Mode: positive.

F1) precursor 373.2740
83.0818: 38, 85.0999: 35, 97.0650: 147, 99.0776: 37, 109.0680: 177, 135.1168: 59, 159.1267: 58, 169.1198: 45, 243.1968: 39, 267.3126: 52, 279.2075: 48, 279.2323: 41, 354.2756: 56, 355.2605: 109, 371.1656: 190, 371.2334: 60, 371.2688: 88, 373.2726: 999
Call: Ion formula probably C24H37O3+. Eluted at 350 s.

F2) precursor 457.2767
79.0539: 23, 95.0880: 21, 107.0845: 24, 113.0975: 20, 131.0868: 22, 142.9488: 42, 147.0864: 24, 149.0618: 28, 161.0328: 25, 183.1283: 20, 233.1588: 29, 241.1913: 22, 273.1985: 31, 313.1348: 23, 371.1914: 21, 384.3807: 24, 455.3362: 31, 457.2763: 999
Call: The ion is C22H42NaO8+. This ion alone may not settle the call. Eluted at 353 s.

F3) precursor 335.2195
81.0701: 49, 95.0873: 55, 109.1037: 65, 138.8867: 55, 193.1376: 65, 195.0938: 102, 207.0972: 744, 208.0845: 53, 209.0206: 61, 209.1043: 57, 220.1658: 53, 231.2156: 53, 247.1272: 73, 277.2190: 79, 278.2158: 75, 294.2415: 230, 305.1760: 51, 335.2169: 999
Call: Ion formula probably C18H32NaO4+. Eluted at 354 s.

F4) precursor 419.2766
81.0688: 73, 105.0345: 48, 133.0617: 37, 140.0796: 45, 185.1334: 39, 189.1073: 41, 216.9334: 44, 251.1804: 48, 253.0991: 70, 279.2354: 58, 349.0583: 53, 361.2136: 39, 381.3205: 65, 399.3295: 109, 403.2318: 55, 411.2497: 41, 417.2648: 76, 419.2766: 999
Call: Ion formula probably C25H39O5+. A better scan would help confirm this. Eluted at 355 s.

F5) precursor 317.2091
77.0409: 9, 82.0735: 7, 97.0983: 9, 105.0318: 15 "C5H6NaO+", 115.1028: 8, 149.0599: 262 "C9H9O2+ (C9H21NaO lost)", 150.0615: 32, 155.0995: 9, 170.1080: 9, 191.1018: 8, 197.1514: 7, 200.9720: 9, 259.1175: 9, 263.2359: 10, 264.2937: 10, 304.8796: 15, 315.2002: 10, 317.2083: 999 "C18H30NaO3+ precursor"
Call: Ion formula probably C18H30NaO3+. A better scan would help confirm this. (p = 0.84). Eluted at 356 s.

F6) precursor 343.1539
105.0334: 242 "C7H5O+", 106.0371: 19, 163.0751: 999 "C10H11O2+ (C10H12O3 lost)", 164.0785: 100
Call: Likely Di(propylene glycol) dibenzoate, CC(COCC(C)OC(=O)c1ccccc1)OC(=O)c1ccccc1 or a close isomer (C20H22O5, [M+H]+). Likely class: Benzene and substituted derivatives. (p = 0.84). Eluted at 358 s.
Structure candidates for C20H22O5 [M+H]+, most likely first: Di(propylene glycol) dibenzoate, CC(COCC(C)OC(=O)c1ccccc1)OC(=O)c1ccccc1: 0.34; 2-(2-benzoyloxypropoxy)propyl benzoate, CC(COC(=O)c1ccccc1)OCC(C)OC(=O)c1ccccc1: 0.11; 3-(3-benzoyloxypropoxy)propyl benzoate, O=C(OCCCOCCCOC(=O)c1ccccc1)c1ccccc1: 0.10; 2-(1-benzoyloxypropan-2-yloxy)propyl benzoate, CC(COC(=O)c1ccccc1)OC(C)COC(=O)c1ccccc1: 0.09; other: 0.36

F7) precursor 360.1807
105.0343: 122 "C7H5O+", 163.0749: 999 "C10H11O2+ (C10H15NO3 lost)", 164.0786: 100, 301.1122: 13
Call: Tentatively Di(propylene glycol) dibenzoate, CC(COCC(C)OC(=O)c1ccccc1)OC(=O)c1ccccc1 (C20H22O5, [M+NH4]+). (p = 0.51). Eluted at 361 s.
Structure candidates for C20H22O5 [M+NH4]+, most likely first: Di(propylene glycol) dibenzoate, CC(COCC(C)OC(=O)c1ccccc1)OC(=O)c1ccccc1: 0.51; 2-(2-benzoyloxypropoxy)propyl benzoate, CC(COC(=O)c1ccccc1)OCC(C)OC(=O)c1ccccc1: 0.14; 2-(1-benzoyloxypropan-2-yloxy)propyl benzoate, CC(COC(=O)c1ccccc1)OC(C)COC(=O)c1ccccc1: 0.06; 3-(3-benzoyloxypropoxy)propyl benzoate, O=C(OCCCOCCCOC(=O)c1ccccc1)c1ccccc1: 0.04; other: 0.25

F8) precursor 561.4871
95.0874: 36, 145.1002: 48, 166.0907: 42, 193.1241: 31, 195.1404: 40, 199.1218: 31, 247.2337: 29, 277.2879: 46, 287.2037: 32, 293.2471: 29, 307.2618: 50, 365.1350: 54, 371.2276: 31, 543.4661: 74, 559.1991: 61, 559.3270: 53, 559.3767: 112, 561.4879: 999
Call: Ion formula probably C36H65O4+. A better scan would help confirm this. Eluted at 361 s.

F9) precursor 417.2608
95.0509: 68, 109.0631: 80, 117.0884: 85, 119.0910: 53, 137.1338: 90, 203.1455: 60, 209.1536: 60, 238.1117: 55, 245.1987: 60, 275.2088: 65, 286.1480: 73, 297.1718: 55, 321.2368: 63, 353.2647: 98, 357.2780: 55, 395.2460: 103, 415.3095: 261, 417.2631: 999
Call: Ion formula probably C23H38NaO5+. A better scan would help confirm this. Eluted at 363 s.

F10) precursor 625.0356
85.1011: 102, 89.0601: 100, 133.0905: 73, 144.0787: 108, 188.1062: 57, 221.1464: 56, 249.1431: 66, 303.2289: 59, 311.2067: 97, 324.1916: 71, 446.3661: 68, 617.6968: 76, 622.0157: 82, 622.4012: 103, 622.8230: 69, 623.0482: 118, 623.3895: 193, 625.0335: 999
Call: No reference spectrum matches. No confident formula. By mass alone: 89.0601 C4H9O2+, 85.1011 C6H13+. Commonly read as 89.0601 (polyethylene glycol unit), though other structures fit. Eluted at 364 s.

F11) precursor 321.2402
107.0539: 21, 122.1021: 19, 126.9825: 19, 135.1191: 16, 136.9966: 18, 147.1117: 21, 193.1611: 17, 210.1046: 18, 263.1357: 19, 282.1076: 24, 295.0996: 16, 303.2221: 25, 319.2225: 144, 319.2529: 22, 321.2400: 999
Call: Ion formula probably C20H33O3+. A better scan would help confirm this. Eluted at 365 s.

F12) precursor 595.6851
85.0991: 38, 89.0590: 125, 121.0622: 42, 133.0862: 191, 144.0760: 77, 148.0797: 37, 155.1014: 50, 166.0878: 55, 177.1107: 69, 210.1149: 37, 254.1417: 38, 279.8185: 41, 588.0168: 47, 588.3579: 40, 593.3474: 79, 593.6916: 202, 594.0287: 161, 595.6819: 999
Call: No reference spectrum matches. No confident formula. By mass alone: 144.0760 C5H10N3O2+, 133.0862 C6H13O3+, 89.0590 C4H9O2+. Commonly read as 133.0862 (polyethylene glycol unit), 89.0590 (polyethylene glycol unit), though other structures fit. Eluted at 365 s.

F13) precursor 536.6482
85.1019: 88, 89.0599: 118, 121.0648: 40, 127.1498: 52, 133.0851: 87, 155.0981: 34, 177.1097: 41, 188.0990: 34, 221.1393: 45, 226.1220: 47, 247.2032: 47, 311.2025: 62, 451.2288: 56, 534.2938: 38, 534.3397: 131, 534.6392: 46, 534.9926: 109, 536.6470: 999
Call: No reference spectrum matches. No confident formula. By mass alone: 121.0648 C8H9O+, 89.0599 C4H9O2+, 85.1019 C6H13+. Commonly read as 89.0599 (polyethylene glycol unit), though other structures fit. Eluted at 366 s.

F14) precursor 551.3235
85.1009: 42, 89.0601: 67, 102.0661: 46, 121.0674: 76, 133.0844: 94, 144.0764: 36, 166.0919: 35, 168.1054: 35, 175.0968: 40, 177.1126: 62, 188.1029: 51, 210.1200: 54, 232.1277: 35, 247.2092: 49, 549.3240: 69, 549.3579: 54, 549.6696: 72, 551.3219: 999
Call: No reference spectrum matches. No confident formula. By mass alone: 144.0764 C5H10N3O2+, 89.0601 C4H9O2+, 85.1009 C6H13+. Commonly read as 89.0601 (polyethylene glycol unit), though other structures fit. Eluted at 367 s.

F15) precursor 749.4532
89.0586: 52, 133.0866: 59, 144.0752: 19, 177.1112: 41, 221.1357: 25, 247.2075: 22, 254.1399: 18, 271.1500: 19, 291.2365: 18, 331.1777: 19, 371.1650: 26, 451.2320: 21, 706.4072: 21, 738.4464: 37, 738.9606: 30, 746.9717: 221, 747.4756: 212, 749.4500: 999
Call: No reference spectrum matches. No confident formula. By mass alone: 133.0866 C6H13O3+. Commonly read as 133.0866 (polyethylene glycol unit), though other structures fit. Eluted at 367 s.

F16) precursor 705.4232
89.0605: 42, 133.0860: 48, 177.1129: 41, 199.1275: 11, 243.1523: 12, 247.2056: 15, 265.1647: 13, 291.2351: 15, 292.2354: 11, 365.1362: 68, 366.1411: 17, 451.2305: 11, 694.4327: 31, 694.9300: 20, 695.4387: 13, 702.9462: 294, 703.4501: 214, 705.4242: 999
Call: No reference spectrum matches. No confident formula. By mass alone: 133.0860 C6H13O3+, 89.0605 C4H9O2+. Commonly read as 133.0860 (polyethylene glycol unit), though other structures fit. Eluted at 368 s.

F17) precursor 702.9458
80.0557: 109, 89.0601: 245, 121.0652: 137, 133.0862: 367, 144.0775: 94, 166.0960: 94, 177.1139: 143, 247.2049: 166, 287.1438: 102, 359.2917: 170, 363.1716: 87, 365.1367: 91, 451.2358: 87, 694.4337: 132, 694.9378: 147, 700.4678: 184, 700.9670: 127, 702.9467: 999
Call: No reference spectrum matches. No confident formula. By mass alone: 133.0862 C6H13O3+, 121.0652 C8H9O+, 89.0601 C4H9O2+. Commonly read as 133.0862 (polyethylene glycol unit), 89.0601 (polyethylene glycol unit), though other structures fit. Eluted at 368 s.

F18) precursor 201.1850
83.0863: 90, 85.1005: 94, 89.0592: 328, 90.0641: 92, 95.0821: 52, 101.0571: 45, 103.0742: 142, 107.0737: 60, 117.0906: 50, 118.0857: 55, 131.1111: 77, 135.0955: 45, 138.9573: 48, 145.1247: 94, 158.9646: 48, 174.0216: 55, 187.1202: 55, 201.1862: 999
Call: Ion C12H25O2+, likely [M+H]+ of C12H24O2; structure open. Eluted at 369 s.

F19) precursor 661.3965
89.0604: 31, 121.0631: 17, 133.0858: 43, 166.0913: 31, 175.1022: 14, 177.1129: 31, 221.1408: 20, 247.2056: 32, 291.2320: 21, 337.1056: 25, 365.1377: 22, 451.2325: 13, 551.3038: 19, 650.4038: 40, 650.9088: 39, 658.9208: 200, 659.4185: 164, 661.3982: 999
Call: Ion formula probably C30H61O15+. Eluted at 370 s.

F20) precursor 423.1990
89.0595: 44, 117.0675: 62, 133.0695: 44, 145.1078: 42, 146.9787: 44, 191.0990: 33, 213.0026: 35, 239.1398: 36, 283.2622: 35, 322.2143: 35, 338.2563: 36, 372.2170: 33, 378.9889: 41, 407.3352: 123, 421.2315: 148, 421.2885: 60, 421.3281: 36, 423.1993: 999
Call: Ion formula probably C20H32NaO8+. A better scan would help confirm this. Eluted at 370 s.

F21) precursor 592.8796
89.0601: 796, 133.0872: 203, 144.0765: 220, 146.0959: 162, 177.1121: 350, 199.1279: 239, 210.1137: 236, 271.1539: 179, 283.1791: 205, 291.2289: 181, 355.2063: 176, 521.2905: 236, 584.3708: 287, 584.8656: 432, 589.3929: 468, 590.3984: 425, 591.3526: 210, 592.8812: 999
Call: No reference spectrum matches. No confident formula. By mass alone: 146.0959 C10H12N+, 144.0765 C5H10N3O2+, 89.0601 C4H9O2+. Commonly read as 89.0601 (polyethylene glycol unit), though other structures fit. Eluted at 371 s.

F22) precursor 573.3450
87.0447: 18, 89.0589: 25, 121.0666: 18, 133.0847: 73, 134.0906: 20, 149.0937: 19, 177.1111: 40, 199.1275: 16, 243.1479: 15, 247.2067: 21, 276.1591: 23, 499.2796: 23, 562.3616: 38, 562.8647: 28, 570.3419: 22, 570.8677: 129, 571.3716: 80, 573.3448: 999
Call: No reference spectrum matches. No confident formula. By mass alone: 89.0589 C4H9O2+, 87.0447 C4H7O2+. Commonly read as 89.0589 (polyethylene glycol unit), though other structures fit. Eluted at 372 s.

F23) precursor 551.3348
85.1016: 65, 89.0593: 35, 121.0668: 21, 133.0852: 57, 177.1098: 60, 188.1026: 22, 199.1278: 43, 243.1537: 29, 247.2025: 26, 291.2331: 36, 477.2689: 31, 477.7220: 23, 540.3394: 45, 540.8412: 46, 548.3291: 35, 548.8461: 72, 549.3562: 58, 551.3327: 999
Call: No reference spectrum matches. No confident formula. By mass alone: 89.0593 C4H9O2+, 85.1016 C6H13+. Commonly read as 89.0593 (polyethylene glycol unit), though other structures fit. Eluted at 372 s.

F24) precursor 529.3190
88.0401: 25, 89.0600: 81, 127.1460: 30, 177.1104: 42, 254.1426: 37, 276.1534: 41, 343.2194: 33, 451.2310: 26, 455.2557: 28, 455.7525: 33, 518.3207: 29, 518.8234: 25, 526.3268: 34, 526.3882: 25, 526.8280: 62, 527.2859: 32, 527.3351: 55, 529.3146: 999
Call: Ion formula probably C31H45O7+. A better scan would help confirm this. Eluted at 373 s.

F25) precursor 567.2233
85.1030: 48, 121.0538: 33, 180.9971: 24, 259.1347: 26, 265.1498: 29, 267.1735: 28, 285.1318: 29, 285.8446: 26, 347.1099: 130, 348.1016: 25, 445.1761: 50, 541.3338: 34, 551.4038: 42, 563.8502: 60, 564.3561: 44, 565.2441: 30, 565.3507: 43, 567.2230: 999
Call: Ion formula probably C29H36NaO10+. A better scan would help confirm this. Eluted at 374 s.

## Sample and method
Species: Homo sapiens
Acquired on: maXis
Preparation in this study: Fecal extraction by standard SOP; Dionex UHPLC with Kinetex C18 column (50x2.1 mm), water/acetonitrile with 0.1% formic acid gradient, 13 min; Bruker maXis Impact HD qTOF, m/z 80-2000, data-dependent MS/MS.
Run details: material: feces
Project: Danone fermentation study
Tags: fecal, fermentation, fermented foods
MassIVE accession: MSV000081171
